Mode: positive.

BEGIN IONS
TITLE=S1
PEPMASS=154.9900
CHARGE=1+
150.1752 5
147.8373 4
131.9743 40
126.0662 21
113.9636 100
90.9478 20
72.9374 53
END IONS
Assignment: Reads as inorganic or metal-containing ion. Estimated probability 0.80. It comes off at 569 s.

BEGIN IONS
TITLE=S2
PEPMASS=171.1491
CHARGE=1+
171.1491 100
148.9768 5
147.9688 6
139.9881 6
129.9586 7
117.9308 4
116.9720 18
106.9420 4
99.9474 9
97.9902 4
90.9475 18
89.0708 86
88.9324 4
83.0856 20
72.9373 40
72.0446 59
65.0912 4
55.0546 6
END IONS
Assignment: [M+H]+ of C9H18N2O; best candidate, uncertain: 3-Cyclohexyl-1,1-dimethylurea, CN(C)C(=O)NC1CCCCC1. Estimated probability 0.58. It comes off at 570 s.
Assigned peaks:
  m/z 55.0546 C4H7+ (C5H12N2O lost)
  m/z 72.0446 C3H6NO+ (C6H13N lost)
  m/z 83.0856 C6H11+ (C3H8N2O lost)
  m/z 89.0708 C3H9N2O+ (C6H10 lost)
  m/z 171.1491 C9H19N2O+ (precursor)
Ranked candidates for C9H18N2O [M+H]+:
  3-Cyclohexyl-1,1-dimethylurea, CN(C)C(=O)NC1CCCCC1, p=0.58
  other, p=0.42

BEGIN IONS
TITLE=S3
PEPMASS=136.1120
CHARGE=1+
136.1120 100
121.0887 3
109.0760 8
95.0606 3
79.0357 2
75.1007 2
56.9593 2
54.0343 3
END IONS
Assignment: Composition C9H14N+; not identified further. It comes off at 571 s.

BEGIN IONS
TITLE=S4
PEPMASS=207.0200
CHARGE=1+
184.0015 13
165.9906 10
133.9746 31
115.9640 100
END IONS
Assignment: Reads as inorganic or metal-containing ion. A better scan would help confirm this. Estimated probability 0.78. It comes off at 573 s.

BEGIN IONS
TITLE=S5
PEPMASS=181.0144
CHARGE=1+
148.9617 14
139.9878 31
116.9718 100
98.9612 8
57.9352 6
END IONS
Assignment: Reads as inorganic or metal-containing ion. Estimated probability 0.80. It comes off at 574 s.

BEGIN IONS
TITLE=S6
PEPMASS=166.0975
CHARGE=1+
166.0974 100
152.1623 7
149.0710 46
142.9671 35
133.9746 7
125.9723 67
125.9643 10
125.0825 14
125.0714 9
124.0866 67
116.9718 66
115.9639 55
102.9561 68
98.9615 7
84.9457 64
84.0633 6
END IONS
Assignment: Composition C8H12N3O+; not identified further. A better scan would help confirm this. Much of the strong signal is not assigned to this ion. It comes off at 575 s.

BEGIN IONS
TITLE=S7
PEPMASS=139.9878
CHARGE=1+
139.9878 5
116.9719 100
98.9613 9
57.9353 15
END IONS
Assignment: Reads as inorganic or metal-containing ion. Estimated probability 0.80. It comes off at 576 s.

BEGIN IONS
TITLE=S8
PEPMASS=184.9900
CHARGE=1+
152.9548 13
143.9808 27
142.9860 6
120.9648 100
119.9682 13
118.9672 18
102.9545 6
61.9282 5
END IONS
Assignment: Reads as inorganic or metal-containing ion. Estimated probability 0.80. It comes off at 579 s.

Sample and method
Acquired on: Q Exactive
Method: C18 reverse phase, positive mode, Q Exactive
Run type: blank
Data set: CMI - SEED - Cecum Metabolomics
Repository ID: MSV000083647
